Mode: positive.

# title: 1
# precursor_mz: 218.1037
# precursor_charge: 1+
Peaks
86.0971, 1
98.0604, 1 "C5H8NO+ (loss of C5H4N4)"
120.0809, 1 "C8H10N+ (loss of C2H2N4O)"
126.0550, 1
137.0959, 1
138.0549, 1
165.0910, 1
173.0715, 1
175.1189, 1
183.1022, 1
190.0494, 1
202.0721, 1 "C9H8N5O+ (loss of CH4)"
203.0802, 12 "C9H9N5O+•"
218.1034, 100 "C10H12N5O+ precursor"
$$$$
Tentative composition C10H12N5O+. RT = 170 s

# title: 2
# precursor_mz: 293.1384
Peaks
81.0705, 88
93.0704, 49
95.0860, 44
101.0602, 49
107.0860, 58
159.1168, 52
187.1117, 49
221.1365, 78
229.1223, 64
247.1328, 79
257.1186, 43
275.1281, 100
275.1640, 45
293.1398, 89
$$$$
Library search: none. Formula: undetermined. Neutral losses: H2O to 275.1281, 2 H2O to 257.1186, CH2O2 to 247.1328, CH2O2 + H2O to 229.1223. By mass alone: 159.1168 C12H15+, 107.0860 C8H11+, 101.0602 C5H9O2+, 95.0860 C7H11+, 93.0704 C7H9+, 81.0705 C6H9+. RT = 373 s

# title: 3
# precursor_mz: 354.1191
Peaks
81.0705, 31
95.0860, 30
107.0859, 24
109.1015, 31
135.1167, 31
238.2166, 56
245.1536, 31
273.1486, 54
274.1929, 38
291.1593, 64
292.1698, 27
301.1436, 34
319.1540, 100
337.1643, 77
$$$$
Likely calcium adduct ion: CaC12H26O9+. RT = 443 s

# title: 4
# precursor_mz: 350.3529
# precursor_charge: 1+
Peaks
75.0923, 12 "C3H11N2+"
81.0705, 47 "C6H9+"
84.0814, 28 "C5H10N+"
95.0861, 17 "C7H11+"
112.1125, 32 "C7H14N+"
126.1279, 23 "C8H16N+"
129.1389, 14 "C7H17N2+"
143.1544, 22 "C8H19N2+"
214.2278, 16 "C12H28N3+ (loss of C10H16)"
279.2795, 25 "C18H35N2+ (loss of C4H9N)"
287.1643, 11
315.1592, 20
333.1697, 22
350.3531, 100 "C22H44N3+ precursor"
$$$$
Tentatively CC(C)=CCCC(C)=CCCC(C)=CCNCCCNCCCCN or a related isomer (C22H43N3, [M+H]+). RT = 433 s

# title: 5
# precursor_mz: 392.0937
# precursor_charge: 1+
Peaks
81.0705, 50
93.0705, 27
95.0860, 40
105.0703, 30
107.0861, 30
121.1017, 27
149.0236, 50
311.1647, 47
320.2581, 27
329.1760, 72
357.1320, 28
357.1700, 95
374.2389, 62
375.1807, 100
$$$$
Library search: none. Formula: undetermined. By mass alone: 107.0861 C8H11+, 105.0703 C8H9+, 95.0860 C7H11+, 93.0705 C7H9+, 81.0705 C6H9+. RT = 445 s

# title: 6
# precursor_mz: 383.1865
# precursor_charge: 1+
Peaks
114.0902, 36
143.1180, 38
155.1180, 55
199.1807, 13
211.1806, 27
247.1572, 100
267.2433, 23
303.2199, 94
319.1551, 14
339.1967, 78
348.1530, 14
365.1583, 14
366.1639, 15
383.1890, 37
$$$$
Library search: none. Formula: undetermined. Neutral losses: CO2 to 339.1967. By mass alone: 155.1180 C8H15N2O+, 143.1180 C7H15N2O+. RT = 340 s

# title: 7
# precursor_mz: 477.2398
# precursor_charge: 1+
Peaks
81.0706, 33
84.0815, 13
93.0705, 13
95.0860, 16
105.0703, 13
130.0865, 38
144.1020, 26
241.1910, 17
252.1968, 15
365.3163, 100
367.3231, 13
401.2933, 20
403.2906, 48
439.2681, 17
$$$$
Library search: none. Formula: undetermined. By mass alone: 144.1020 C7H14NO2+, 130.0865 C6H12NO2+, 105.0703 C8H9+, 95.0860 C7H11+, 93.0705 C7H9+, 84.0815 C5H10N+, 81.0706 C6H9+. RT = 391 s

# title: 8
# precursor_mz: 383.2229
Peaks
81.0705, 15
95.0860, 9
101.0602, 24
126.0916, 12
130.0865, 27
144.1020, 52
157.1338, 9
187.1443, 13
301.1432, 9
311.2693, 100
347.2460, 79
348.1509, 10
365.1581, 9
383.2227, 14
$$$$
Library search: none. Formula: undetermined. By mass alone: 157.1338 C8H17N2O+, 144.1020 C7H14NO2+, 130.0865 C6H12NO2+, 126.0916 C7H12NO+, 101.0602 C5H9O2+, 95.0860 C7H11+, 81.0705 C6H9+. RT = 346 s

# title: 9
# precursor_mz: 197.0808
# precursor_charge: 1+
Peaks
93.0704, 19 "C7H9+ (loss of C3H4O4)"
95.0861, 16 "C7H11+ (loss of C3H2O4)"
107.0859, 41 "C8H11+ (loss of C2H2O4)"
109.1016, 19 "C8H13+ (loss of C2O4)"
119.0858, 20 "C9H11+ (loss of CH2O4)"
123.0807, 19 "C8H11O+ (loss of C2H2O3)"
133.1013, 41
135.1170, 56
137.0961, 21
151.0755, 26 "C9H11O2+ (loss of CH2O2)"
151.1118, 16
161.0961, 35
179.1068, 100
197.0808, 41 "C10H13O4+ precursor"
$$$$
Tentative composition C10H13O4+. May be an in-source fragment. RT = 423 s

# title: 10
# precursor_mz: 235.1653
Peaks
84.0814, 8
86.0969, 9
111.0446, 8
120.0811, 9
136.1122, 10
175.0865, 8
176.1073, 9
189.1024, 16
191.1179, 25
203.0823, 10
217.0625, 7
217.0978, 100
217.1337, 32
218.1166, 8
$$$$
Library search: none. Formula: undetermined. By mass alone: 86.0969 C5H12N+, 84.0814 C5H10N+. RT = 37 s

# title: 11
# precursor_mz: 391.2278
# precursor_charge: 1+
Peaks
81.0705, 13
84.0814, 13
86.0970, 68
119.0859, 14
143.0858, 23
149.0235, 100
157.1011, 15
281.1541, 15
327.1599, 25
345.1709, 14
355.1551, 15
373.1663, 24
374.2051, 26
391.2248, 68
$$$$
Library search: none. Formula: undetermined. By mass alone: 157.1011 C12H13+, 143.0858 C11H11+, 119.0859 C9H11+, 86.0970 C5H12N+, 84.0814 C5H10N+, 81.0705 C6H9+. RT = 360 s

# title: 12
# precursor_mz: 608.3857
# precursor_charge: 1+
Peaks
81.0705, 6 "C6H9+"
84.0815, 5
86.0970, 7
87.0447, 14 "C4H7O2+"
89.0604, 100 "C4H9O2+"
93.0703, 7 "C7H9+"
107.0856, 5 "C8H11+"
111.0446, 5 "C6H7O2+"
119.0863, 4
131.0701, 5 "C6H11O3+"
133.0861, 69
177.1124, 17 "C8H17O4+"
184.0738, 4
229.1210, 4
$$$$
Likely HO-PEG13-OH, OCCOCCOCCOCCOCCOCCOCCOCCOCCOCCOCCOCCOCCO (C26H54O14, [M+NH4]+). Likely class: Organooxygen compounds. RT = 277 s.
Possible structures for C26H54O14 [M+NH4]+ (probability): HO-PEG13-OH, OCCOCCOCCOCCOCCOCCOCCOCCOCCOCCOCCOCCOCCO: 0.80; other: 0.20

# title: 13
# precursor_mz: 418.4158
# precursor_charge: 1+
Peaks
75.0924, 8 "C3H11N2+"
79.0549, 5 "C6H7+"
81.0705, 75 "C6H9+"
84.0814, 10 "C5H10N+"
93.0704, 4 "C7H9+"
95.0861, 20 "C7H11+"
107.0859, 3
112.1124, 19 "C7H14N+"
129.1389, 16 "C7H17N2+"
137.1326, 11 "C10H17+"
208.2061, 100 "C14H26N+"
211.2170, 22 "C13H27N2+"
265.2639, 13 "C17H33N2+ (loss of C10H19N)"
418.4155, 29 "C27H52N3+ precursor"
$$$$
C27H52N3+; most likely C27H51N3 as [M+H]+. No structure assigned. RT = 380 s

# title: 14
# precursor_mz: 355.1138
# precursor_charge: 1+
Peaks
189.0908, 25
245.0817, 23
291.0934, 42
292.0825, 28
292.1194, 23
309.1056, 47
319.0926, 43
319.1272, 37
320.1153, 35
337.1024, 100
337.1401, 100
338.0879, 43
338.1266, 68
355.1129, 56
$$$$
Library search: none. Formula: undetermined. Neutral losses: NH3 to 338.0879, 2 H2O to 319.0926. RT = 98 s

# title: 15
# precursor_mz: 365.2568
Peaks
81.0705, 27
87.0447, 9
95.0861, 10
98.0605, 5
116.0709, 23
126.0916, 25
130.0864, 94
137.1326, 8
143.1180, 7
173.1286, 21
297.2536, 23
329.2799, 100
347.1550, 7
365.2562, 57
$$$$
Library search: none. Formula: undetermined. Neutral losses: HCl to 329.2799. By mass alone: 173.1286 C8H17N2O2+, 143.1180 C7H15N2O+, 137.1326 C10H17+, 130.0864 C6H12NO2+, 126.0916 C7H12NO+, 116.0709 C5H10NO2+, 98.0605 C5H8NO+, 95.0861 C7H11+, 87.0447 C4H7O2+, 81.0705 C6H9+. RT = 257 s

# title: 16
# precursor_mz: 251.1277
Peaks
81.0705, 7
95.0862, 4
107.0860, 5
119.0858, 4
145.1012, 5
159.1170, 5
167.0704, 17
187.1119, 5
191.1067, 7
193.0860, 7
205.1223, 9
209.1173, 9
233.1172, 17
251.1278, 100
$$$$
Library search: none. Formula: undetermined. Neutral losses: H2O to 233.1172, C2H2O to 209.1173, CH2O2 to 205.1223, C2H4O2 to 191.1067. By mass alone: 159.1170 C12H15+, 145.1012 C11H13+, 119.0858 C9H11+, 107.0860 C8H11+, 95.0862 C7H11+, 81.0705 C6H9+. RT = 370 s

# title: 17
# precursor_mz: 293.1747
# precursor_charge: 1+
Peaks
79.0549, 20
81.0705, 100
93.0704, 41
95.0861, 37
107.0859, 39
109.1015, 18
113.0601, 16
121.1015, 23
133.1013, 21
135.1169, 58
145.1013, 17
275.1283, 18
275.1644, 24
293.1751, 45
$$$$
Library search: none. Formula: undetermined. Neutral losses: H2O to 275.1644. By mass alone: 145.1013 C11H13+, 135.1169 C10H15+, 113.0601 C6H9O2+, 109.1015 C8H13+, 107.0859 C8H11+, 95.0861 C7H11+, 93.0704 C7H9+, 81.0705 C6H9+, 79.0549 C6H7+. RT = 440 s

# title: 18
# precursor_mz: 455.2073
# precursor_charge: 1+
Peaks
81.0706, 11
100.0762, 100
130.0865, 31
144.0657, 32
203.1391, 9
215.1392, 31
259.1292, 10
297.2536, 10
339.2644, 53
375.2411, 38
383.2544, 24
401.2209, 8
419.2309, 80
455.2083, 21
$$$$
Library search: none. Formula: undetermined. Neutral losses: HCl to 419.2309, HPO3 to 375.2411. By mass alone: 144.0657 C6H10NO3+, 130.0865 C6H12NO2+, 100.0762 C5H10NO+, 81.0706 C6H9+. RT = 398 s

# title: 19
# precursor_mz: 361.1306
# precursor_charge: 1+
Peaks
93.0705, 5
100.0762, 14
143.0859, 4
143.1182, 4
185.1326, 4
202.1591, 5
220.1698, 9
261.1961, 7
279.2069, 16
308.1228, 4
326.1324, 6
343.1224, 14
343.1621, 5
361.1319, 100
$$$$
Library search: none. Formula: undetermined. By mass alone: 143.1182 C7H15N2O+, 143.0859 C11H11+, 100.0762 C5H10NO+, 93.0705 C7H9+. RT = 267 s

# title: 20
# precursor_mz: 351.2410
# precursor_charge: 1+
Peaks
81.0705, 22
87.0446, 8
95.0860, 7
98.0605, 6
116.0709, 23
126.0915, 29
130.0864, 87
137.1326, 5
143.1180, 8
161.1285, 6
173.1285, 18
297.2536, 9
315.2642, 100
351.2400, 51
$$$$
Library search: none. Formula: undetermined. Neutral losses: HCl to 315.2642. By mass alone: 173.1285 C8H17N2O2+, 161.1285 C7H17N2O2+, 143.1180 C7H15N2O+, 137.1326 C10H17+, 130.0864 C6H12NO2+, 126.0915 C7H12NO+, 116.0709 C5H10NO2+, 98.0605 C5H8NO+, 95.0860 C7H11+, 87.0446 C4H7O2+, 81.0705 C6H9+. RT = 206 s

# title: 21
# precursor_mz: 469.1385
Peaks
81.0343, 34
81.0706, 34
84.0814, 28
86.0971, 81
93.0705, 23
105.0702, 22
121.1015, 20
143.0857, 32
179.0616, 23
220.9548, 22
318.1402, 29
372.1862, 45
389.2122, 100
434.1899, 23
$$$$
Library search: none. Formula: undetermined. By mass alone: 143.0857 C11H11+, 105.0702 C8H9+, 93.0705 C7H9+, 86.0971 C5H12N+, 84.0814 C5H10N+, 81.0706 C6H9+, 81.0343 C5H5O+. RT = 385 s

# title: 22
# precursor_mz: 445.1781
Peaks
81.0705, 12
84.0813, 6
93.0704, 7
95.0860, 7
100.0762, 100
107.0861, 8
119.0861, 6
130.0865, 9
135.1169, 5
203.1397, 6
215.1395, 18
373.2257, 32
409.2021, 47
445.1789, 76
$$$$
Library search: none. Formula: undetermined. Neutral losses: HCl to 409.2021. By mass alone: 135.1169 C10H15+, 130.0865 C6H12NO2+, 119.0861 C9H11+, 107.0861 C8H11+, 100.0762 C5H10NO+, 95.0860 C7H11+, 93.0704 C7H9+, 84.0813 C5H10N+, 81.0705 C6H9+. RT = 424 s

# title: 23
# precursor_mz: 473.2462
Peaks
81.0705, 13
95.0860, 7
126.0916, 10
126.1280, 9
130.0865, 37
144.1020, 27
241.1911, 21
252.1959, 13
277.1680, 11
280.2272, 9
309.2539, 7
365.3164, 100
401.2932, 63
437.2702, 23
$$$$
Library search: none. Formula: undetermined. Neutral losses: HCl to 437.2702. By mass alone: 144.1020 C7H14NO2+, 130.0865 C6H12NO2+, 126.1280 C8H16N+, 126.0916 C7H12NO+, 95.0860 C7H11+, 81.0705 C6H9+. RT = 390 s

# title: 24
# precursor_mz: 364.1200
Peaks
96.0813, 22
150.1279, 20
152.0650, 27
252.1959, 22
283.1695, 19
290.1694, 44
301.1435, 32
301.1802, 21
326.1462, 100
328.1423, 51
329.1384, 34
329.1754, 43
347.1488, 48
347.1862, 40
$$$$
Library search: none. Formula: undetermined. By mass alone: 150.1279 C10H16N+, 96.0813 C6H10N+. RT = 426 s

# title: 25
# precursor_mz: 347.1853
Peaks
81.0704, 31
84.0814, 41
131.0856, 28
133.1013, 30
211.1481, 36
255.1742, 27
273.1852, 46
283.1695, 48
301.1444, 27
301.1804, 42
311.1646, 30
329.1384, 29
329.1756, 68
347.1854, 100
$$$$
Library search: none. Formula: undetermined. Neutral losses: H2O to 329.1756, CH2O2 to 301.1804, CH2O2 + H2O to 283.1695, C2H2O3 to 273.1852. By mass alone: 131.0856 C10H11+, 84.0814 C5H10N+, 81.0704 C6H9+. RT = 442 s

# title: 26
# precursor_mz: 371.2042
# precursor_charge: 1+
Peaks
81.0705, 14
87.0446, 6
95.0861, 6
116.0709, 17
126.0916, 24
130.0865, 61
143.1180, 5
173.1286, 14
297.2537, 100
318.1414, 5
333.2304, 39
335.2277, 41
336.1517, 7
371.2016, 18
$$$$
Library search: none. Formula: undetermined. Neutral losses: HCl to 335.2277. By mass alone: 173.1286 C8H17N2O2+, 143.1180 C7H15N2O+, 130.0865 C6H12NO2+, 126.0916 C7H12NO+, 116.0709 C5H10NO2+, 95.0861 C7H11+, 87.0446 C4H7O2+, 81.0705 C6H9+. RT = 317 s

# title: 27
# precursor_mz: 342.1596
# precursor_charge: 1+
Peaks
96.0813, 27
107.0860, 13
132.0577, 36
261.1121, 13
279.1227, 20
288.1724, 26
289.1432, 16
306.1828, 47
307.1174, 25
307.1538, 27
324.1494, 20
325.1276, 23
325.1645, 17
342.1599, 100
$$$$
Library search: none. Formula: undetermined. Neutral losses: H2O to 324.1494, HCl to 306.1828. By mass alone: 107.0860 C8H11+, 96.0813 C6H10N+. RT = 333 s

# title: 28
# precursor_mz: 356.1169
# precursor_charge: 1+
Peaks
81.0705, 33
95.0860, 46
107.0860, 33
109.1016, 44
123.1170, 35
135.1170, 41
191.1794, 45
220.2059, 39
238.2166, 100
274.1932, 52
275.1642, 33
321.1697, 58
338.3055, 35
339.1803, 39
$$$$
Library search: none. Formula: undetermined. By mass alone: 135.1170 C10H15+, 123.1170 C9H15+, 109.1016 C8H13+, 107.0860 C8H11+, 95.0860 C7H11+, 81.0705 C6H9+. RT = 443 s

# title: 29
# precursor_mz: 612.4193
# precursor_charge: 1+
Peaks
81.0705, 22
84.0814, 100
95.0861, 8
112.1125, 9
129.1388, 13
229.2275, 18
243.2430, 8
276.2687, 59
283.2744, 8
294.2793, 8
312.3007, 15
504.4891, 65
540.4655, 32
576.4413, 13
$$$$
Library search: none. Formula: undetermined. By mass alone: 129.1388 C7H17N2+, 112.1125 C7H14N+, 95.0861 C7H11+, 84.0814 C5H10N+, 81.0705 C6H9+. RT = 447 s

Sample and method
Source given for the study: environmental samples
Acquired on: Q Exactive
Preparation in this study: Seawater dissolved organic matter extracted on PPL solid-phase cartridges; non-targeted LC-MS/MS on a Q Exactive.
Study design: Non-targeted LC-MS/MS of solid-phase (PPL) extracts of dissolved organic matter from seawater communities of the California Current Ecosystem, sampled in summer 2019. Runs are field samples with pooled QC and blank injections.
Extract: PPL solid-phase extraction
Setting: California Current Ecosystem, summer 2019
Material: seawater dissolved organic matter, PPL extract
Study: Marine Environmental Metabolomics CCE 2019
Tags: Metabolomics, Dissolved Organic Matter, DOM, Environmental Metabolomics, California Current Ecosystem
